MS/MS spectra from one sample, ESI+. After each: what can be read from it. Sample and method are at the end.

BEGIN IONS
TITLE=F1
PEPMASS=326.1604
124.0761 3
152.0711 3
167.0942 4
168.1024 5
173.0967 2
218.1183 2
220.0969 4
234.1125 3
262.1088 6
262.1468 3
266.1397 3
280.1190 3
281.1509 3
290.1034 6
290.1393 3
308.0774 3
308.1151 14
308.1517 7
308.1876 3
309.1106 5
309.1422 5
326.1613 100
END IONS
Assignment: Ion formula probably C16H24NO6+. (p = 0.56). Observed at 154 s.
Fragment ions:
  124.0761 C7H10NO+
  152.0711 C8H10NO2+ (loss of C8H14O4)
  167.0942 C9H13NO2+•
  168.1024 C9H14NO2+ (loss of C7H10O4)
  173.0967 C12H13O+ (loss of C4H11NO5)
  218.1183 C13H16NO2+ (loss of C3H8O4)
  220.0969 C12H14NO3+ (loss of C4H10O3)
  234.1125 C13H16NO3+ (loss of C3H8O3)
  266.1397 C14H20NO4+ (loss of C2H4O2)
  280.1190 C14H18NO5+ (loss of C2H6O)
  290.1393 C16H20NO4+ (loss of 2 H2O)
  326.1613 precursor

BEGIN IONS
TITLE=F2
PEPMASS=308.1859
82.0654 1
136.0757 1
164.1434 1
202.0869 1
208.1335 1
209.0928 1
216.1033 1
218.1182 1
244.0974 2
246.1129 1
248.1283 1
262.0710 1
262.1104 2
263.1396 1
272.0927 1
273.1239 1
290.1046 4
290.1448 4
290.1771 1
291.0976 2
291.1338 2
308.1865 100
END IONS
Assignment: Ion formula probably C17H26NO4+. A better scan would help confirm this. Observed at 146 s.

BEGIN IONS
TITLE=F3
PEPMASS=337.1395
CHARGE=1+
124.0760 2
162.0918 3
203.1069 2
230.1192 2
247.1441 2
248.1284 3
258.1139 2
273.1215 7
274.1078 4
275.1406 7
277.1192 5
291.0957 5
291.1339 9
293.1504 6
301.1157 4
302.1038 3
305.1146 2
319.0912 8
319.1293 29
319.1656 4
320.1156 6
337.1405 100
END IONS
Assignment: Ion formula probably C16H21N2O6+. (p = 0.85). Observed at 150 s.
Fragment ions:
  124.0760 C7H10NO+
  162.0918 C10H12NO+ (loss of C6H9NO5)
  203.1069 C13H15O2+ (loss of C3H6N2O4)
  247.1441 C14H19N2O2+ (loss of C2H2O4)
  248.1284 C14H18NO3+ (loss of C2H3NO3)
  273.1215 C12H19NO6+•
  274.1078 C15H16NO4+ (loss of CH5NO2)
  277.1192 C14H17N2O4+ (loss of C2H4O2)
  291.1339 C15H19N2O4+ (loss of CH2O2)
  293.1504 C15H21N2O4+ (loss of CO2)
  305.1146 C15H17N2O5+ (loss of CH4O)
  319.1293 C16H19N2O5+ (loss of H2O)
  337.1405 precursor

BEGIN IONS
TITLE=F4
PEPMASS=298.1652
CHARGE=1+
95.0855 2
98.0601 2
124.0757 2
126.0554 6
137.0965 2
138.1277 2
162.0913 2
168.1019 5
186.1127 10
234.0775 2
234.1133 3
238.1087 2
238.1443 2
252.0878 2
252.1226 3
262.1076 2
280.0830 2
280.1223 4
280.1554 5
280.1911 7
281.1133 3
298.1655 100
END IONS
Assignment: Ion formula probably C15H24NO5+. (p = 0.75). Observed at 121 s.
Fragment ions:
  95.0855 C7H11+
  98.0601 C5H8NO+
  124.0757 C7H10NO+ (loss of C8H14O4)
  126.0554 C6H8NO2+ (loss of C9H16O3)
  137.0965 C9H13O+ (loss of C6H11NO4)
  138.1277 C9H16N+ (loss of C6H8O5)
  162.0913 C10H12NO+ (loss of C5H12O4)
  168.1019 C9H14NO2+ (loss of C6H10O3)
  186.1127 C9H16NO3+ (loss of C6H8O2)
  234.1133 C13H16NO3+ (loss of C2H8O2)
  238.1443 C13H20NO3+ (loss of C2H4O2)
  252.1226 C13H18NO4+ (loss of C2H6O)
  280.1554 C15H22NO4+ (loss of H2O)
  298.1655 precursor

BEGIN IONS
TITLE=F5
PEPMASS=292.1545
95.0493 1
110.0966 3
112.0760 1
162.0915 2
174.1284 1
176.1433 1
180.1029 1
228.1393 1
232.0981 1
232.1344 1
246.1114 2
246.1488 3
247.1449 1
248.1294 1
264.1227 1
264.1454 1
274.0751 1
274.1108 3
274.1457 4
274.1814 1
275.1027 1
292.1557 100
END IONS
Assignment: Ion C16H22NO4+, likely [M+H]+ of C16H21NO4; structure open. (p = 0.85). Observed at 136 s.
Fragment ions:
  95.0493 C6H7O+ (loss of C10H15NO3)
  110.0966 C7H12N+ (loss of C9H10O4)
  112.0760 C6H10NO+ (loss of C10H12O3)
  162.0915 C10H12NO+ (loss of C6H10O3)
  174.1284 C12H16N+ (loss of C4H6O4)
  176.1433 C12H18N+ (loss of C4H4O4)
  180.1029 C10H14NO2+ (loss of C6H8O2)
  228.1393 C15H18NO+ (loss of CH2O2 + H2O)
  232.0981 C13H14NO3+ (loss of C3H8O)
  232.1344 C14H18NO2+ (loss of C2H4O2)
  246.1488 C15H20NO2+ (loss of CH2O2)
  248.1294 C14H18NO3+ (loss of C2H4O)
  264.1227 C14H18NO4+ (loss of C2H4)
  292.1557 precursor

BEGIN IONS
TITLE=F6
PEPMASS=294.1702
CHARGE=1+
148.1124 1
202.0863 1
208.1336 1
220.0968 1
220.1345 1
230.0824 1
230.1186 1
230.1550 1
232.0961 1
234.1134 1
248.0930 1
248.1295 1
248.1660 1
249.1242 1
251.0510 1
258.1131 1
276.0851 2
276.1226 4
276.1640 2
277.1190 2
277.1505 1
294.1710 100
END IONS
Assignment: Ion formula probably C16H24NO4+. Observed at 135 s.

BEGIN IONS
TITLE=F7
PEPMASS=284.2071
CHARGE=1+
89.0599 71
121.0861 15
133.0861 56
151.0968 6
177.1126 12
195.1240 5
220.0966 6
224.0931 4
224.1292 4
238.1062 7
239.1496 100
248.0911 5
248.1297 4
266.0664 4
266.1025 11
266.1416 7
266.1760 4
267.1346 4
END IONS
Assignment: [M+NH4]+ of C12H26O6; best candidate, uncertain: 3,6,9,12,15-Pentaoxaheptadecan-1-ol, CCOCCOCCOCCOCCOCCO. Class: Organooxygen compounds. (p = 0.52). Observed at 148 s.
Fragment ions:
  89.0599 C4H9O2+ (loss of C8H21NO4)
  121.0861 C5H13O3+ (loss of C7H17NO3)
  133.0861 C6H13O3+ (loss of C6H17NO3)
  151.0968 C6H15O4+ (loss of C6H15NO2)
  239.1496 C10H23O6+ (loss of C2H7N)
Possible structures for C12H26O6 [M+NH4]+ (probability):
  3,6,9,12,15-Pentaoxaheptadecan-1-ol, CCOCCOCCOCCOCCOCCO 0.52
  not listed 0.48

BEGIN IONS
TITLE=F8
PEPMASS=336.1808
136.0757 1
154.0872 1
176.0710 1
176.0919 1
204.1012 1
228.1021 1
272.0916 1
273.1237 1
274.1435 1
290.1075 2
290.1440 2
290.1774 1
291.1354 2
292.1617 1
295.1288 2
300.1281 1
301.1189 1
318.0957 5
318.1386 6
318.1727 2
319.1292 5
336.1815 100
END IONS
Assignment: Ion formula probably C18H26NO5+. A better scan would help confirm this. Observed at 142 s.

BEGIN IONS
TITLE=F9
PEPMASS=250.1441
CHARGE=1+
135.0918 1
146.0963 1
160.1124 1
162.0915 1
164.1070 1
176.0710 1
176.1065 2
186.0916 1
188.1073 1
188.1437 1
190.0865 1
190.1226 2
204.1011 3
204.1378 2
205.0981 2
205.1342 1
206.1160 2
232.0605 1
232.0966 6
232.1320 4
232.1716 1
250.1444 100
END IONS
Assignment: The ion is C14H20NO3+. A better scan would help confirm this. Observed at 135 s.

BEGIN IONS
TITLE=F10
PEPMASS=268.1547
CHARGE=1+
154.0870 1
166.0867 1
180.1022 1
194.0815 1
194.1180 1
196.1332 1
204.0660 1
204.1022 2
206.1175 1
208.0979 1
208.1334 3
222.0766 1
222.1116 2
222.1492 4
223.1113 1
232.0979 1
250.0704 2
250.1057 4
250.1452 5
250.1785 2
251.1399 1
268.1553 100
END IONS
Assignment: Ion formula probably C14H22NO4+. (p = 0.52). Observed at 153 s.
Fragment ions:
  154.0870 C8H12NO2+ (loss of C6H10O2)
  166.0867 C9H12NO2+ (loss of C5H10O2)
  180.1022 C10H14NO2+ (loss of C4H8O2)
  194.0815 C10H12NO3+ (loss of C4H10O)
  194.1180 C11H16NO2+ (loss of C3H6O2)
  196.1332 C11H18NO2+ (loss of C3H4O2)
  204.1022 C12H14NO2+ (loss of C2H8O2)
  206.1175 C12H16NO2+ (loss of C2H6O2)
  208.0979 C11H14NO3+ (loss of C3H8O)
  208.1334 C12H18NO2+ (loss of C2H4O2)
  222.1492 C13H20NO2+ (loss of CH2O2)
  268.1553 precursor

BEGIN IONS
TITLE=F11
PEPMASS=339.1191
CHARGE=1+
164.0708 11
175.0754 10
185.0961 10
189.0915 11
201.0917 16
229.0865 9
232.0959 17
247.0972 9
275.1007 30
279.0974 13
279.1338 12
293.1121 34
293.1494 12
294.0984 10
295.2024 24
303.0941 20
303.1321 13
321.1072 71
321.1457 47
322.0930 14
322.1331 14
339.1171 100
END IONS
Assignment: Ion formula probably C15H19N2O7+. Observed at 133 s.

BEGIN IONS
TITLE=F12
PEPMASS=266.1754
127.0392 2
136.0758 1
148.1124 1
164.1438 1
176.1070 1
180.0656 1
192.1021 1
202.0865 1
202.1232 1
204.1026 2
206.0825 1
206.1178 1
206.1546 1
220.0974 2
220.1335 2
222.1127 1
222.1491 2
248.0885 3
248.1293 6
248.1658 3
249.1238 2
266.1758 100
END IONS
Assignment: Ion formula probably C15H24NO3+. (p = 0.85). Observed at 126 s.
Fragment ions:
  127.0392 C6H7O3+ (loss of C9H17N)
  136.0758 C8H10NO+ (loss of C7H14O2)
  148.1124 C10H14N+ (loss of C5H10O3)
  164.1438 C11H18N+ (loss of C4H6O3)
  176.1070 C11H14NO+ (loss of C4H10O2)
  180.0656 C9H10NO3+ (loss of C6H14)
  192.1021 C11H14NO2+ (loss of C4H10O)
  202.1232 C13H16NO+ (loss of C2H8O2)
  204.1026 C12H14NO2+ (loss of C3H10O)
  206.1178 C12H16NO2+ (loss of C3H8O)
  206.1546 C13H20NO+ (loss of C2H4O2)
  220.1335 C13H18NO2+ (loss of C2H6O)
  222.1127 C12H16NO3+ (loss of C3H8)
  222.1491 C13H20NO2+ (loss of C2H4O)
  248.1658 C15H22NO2+ (loss of H2O)
  266.1758 precursor

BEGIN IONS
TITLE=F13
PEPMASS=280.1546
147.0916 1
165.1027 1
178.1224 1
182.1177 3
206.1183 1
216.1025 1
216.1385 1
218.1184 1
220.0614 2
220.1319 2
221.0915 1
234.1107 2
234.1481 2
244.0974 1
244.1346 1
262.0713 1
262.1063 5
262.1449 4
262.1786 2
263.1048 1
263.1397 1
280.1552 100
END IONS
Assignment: The ion is C15H22NO4+. Observed at 124 s.

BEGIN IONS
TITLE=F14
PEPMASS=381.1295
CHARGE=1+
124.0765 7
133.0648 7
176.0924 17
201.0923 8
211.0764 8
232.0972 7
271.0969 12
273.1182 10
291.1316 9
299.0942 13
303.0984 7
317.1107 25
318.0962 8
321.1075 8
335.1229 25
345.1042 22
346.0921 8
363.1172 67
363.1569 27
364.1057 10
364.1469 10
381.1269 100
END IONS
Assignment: Mass differences fit H2O + NH3 to 346.0921, C2H4O2 to 321.1075. Observed at 136 s.

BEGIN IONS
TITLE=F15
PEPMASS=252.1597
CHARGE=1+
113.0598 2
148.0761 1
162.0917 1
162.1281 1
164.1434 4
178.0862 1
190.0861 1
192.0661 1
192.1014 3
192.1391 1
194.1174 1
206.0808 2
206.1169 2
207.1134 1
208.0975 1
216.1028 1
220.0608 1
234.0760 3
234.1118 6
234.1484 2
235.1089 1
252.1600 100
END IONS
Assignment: Ion formula probably C14H22NO3+. (p = 0.60). Observed at 127 s.
Fragment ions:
  113.0598 C6H9O2+ (loss of C8H13NO)
  148.0761 C9H10NO+ (loss of C5H12O2)
  162.0917 C10H12NO+ (loss of C4H10O2)
  162.1281 C11H16N+ (loss of C3H6O3)
  164.1434 C11H18N+ (loss of C3H4O3)
  178.0862 C10H12NO2+ (loss of C4H10O)
  190.0861 C11H12NO2+ (loss of C3H10O)
  192.1014 C11H14NO2+ (loss of C3H8O)
  192.1391 C12H18NO+ (loss of C2H4O2)
  194.1174 C11H16NO2+ (loss of C3H6O)
  206.1169 C12H16NO2+ (loss of C2H6O)
  208.0975 C11H14NO3+ (loss of C3H8)
  234.1484 C14H20NO2+ (loss of H2O)
  252.1600 precursor

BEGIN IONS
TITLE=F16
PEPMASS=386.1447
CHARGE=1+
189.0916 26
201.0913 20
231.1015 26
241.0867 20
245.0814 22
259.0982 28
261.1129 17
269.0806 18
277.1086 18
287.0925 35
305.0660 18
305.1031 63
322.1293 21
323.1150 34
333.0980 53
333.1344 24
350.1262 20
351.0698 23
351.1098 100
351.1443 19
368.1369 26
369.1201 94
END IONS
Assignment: The ion is C17H24NO9+. Observed at 155 s.

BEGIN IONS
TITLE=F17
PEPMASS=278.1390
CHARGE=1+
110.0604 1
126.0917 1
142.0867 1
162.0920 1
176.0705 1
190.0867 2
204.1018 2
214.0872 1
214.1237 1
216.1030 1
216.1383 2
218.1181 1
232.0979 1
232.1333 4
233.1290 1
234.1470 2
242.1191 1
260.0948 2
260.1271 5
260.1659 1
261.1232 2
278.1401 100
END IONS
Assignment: The ion is C15H20NO4+. (p = 1.00). Observed at 149 s.
Fragment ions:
  110.0604 C6H8NO+ (loss of C9H12O3)
  126.0917 C7H12NO+ (loss of C8H8O3)
  142.0867 C7H12NO2+ (loss of C8H8O2)
  162.0920 C10H12NO+ (loss of C5H8O3)
  176.0705 C10H10NO2+ (loss of C5H10O2)
  190.0867 C11H12NO2+ (loss of C4H8O2)
  204.1018 C12H14NO2+ (loss of C3H6O2)
  214.0872 C13H12NO2+ (loss of C2H8O2)
  214.1237 C14H16NO+ (loss of CH2O2 + H2O)
  216.1030 C13H14NO2+ (loss of C2H6O2)
  216.1383 C14H18NO+ (loss of CH2O3)
  218.1181 C13H16NO2+ (loss of C2H4O2)
  232.0979 C13H14NO3+ (loss of C2H6O)
  232.1333 C14H18NO2+ (loss of CH2O2)
  278.1401 precursor

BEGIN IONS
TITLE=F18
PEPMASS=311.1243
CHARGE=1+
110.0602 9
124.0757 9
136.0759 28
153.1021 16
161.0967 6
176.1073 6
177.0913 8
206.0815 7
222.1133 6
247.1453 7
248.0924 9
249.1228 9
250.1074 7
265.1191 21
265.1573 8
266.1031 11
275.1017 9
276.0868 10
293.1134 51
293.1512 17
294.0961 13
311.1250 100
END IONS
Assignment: [M+H]+ of C14H18N2O6; a weak lead is NC(=O)CCC(NC(Cc1ccc(O)cc1)C(=O)O)C(=O)O or something close to it. Class: Carboxylic acids and derivatives. (p = 0.54). Observed at 120 s.
Fragment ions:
  110.0602 C6H8NO+
  124.0757 C7H10NO+ (loss of C7H9NO5)
  136.0759 C8H10NO+ (loss of C6H9NO5)
  153.1021 C8H13N2O+ (loss of C6H6O5)
  161.0967 C11H13O+ (loss of C3H6N2O5)
  176.1073 C11H14NO+ (loss of C3H5NO5)
  177.0913 C11H13O2+ (loss of C3H6N2O4)
  206.0815 C11H12NO3+ (loss of C3H7NO3)
  222.1133 C12H16NO3+ (loss of C2H3NO3)
  248.0924 C13H14NO4+ (loss of CH5NO2)
  249.1228 C13H17N2O3+ (loss of CH2O3)
  250.1074 C13H16NO4+ (loss of CH3NO2)
  265.1191 C13H17N2O4+ (loss of CH2O2)
  266.1031 C13H16NO5+ (loss of CH3NO)
  276.0868 C14H14NO5+ (loss of H2O + NH3)
  293.1134 C14H17N2O5+ (loss of H2O)
  311.1250 precursor
Possible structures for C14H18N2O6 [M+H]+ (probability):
  NC(=O)CCC(NC(Cc1ccc(O)cc1)C(=O)O)C(=O)O 0.17
  not listed 0.83

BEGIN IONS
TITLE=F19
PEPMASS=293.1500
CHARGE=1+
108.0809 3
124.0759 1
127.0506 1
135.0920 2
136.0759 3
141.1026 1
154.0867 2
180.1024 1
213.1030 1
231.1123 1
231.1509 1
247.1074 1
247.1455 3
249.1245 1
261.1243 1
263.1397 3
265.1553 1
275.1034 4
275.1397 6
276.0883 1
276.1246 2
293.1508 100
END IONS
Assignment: The ion is C15H21N2O4+. A better scan would help confirm this. (p = 0.91). Observed at 147 s.
Fragment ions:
  108.0809 C7H10N+ (loss of C8H11NO4)
  124.0759 C7H10NO+ (loss of C8H11NO3)
  127.0506 C5H7N2O2+ (loss of C10H14O2)
  135.0920 C8H11N2+ (loss of C7H10O4)
  136.0759 C8H10NO+ (loss of C7H11NO3)
  141.1026 C7H13N2O+ (loss of C8H8O3)
  154.0867 C8H12NO2+ (loss of C7H9NO2)
  180.1024 C10H14NO2+ (loss of C5H7NO2)
  213.1030 C13H13N2O+ (loss of C2H8O3)
  231.1123 C13H15N2O2+ (loss of C2H6O2)
  247.1074 C13H15N2O3+ (loss of C2H6O)
  249.1245 C13H17N2O3+ (loss of C2H4O)
  261.1243 C14H17N2O3+ (loss of CH4O)
  263.1397 C14H19N2O3+ (loss of CH2O)
  265.1553 C14H21N2O3+ (loss of CO)
  275.1397 C15H19N2O3+ (loss of H2O)
  293.1508 precursor
Possible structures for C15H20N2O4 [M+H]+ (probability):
  Epiderstatin, CC1CC(C)C(O)=NC1=CC(=O)CC1CC(=O)N=C(O)C1 0.12
  CC12C(=O)N3CCCN4C(=O)C1(C)C1(C)C4(O)OC3C21C 0.03
  not listed 0.85

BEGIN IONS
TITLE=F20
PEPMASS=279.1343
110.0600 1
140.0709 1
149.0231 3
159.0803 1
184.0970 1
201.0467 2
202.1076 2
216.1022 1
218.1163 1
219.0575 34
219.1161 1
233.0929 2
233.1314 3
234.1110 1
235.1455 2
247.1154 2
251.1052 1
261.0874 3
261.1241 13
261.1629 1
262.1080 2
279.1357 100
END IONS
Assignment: The ion is C14H19N2O4+. A better scan would help confirm this. Observed at 121 s.

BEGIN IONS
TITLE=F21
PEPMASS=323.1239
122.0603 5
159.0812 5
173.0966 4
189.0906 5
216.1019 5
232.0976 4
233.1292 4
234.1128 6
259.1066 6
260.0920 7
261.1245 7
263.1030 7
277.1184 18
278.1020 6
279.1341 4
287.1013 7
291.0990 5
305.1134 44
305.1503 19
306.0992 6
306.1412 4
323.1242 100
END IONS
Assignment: Ion formula probably C15H19N2O6+. (p = 0.82). Observed at 149 s.
Fragment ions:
  122.0603 C7H8NO+
  159.0812 C11H11O+ (loss of C4H8N2O5)
  173.0966 C12H13O+ (loss of C3H6N2O5)
  189.0906 C12H13O2+ (loss of C3H6N2O4)
  216.1019 C13H14NO2+ (loss of C2H5NO4)
  232.0976 C13H14NO3+ (loss of C2H5NO3)
  233.1292 C13H17N2O2+ (loss of C2H2O4)
  234.1128 C13H16NO3+ (loss of C2H3NO3)
  260.0920 C14H14NO4+ (loss of CH5NO2)
  261.1245 C14H17N2O3+ (loss of CH2O3)
  263.1030 C13H15N2O4+ (loss of C2H4O2)
  277.1184 C14H17N2O4+ (loss of CH2O2)
  278.1020 C14H16NO5+ (loss of CH3NO)
  279.1341 C14H19N2O4+ (loss of CO2)
  291.0990 C14H15N2O5+ (loss of CH4O)
  305.1134 C15H17N2O5+ (loss of H2O)
  323.1242 precursor

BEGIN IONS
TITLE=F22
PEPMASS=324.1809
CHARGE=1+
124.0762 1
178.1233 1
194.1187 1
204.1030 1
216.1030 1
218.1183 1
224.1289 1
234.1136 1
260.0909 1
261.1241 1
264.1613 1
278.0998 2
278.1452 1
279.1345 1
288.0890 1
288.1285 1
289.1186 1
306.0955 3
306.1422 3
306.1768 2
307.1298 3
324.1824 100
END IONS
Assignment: Ion formula probably C17H26NO5+. A better scan would help confirm this. Observed at 134 s.

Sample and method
Source given for the study: environmental samples
MS platform: Q Exactive
Study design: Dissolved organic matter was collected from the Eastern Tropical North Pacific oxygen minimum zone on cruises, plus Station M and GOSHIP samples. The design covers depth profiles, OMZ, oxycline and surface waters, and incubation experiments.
Extract: solid phase extraction (PPL), methanol
Method: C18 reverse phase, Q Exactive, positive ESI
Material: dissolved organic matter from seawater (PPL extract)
Dataset: Lab ETNP 2017 and 2018
Accession: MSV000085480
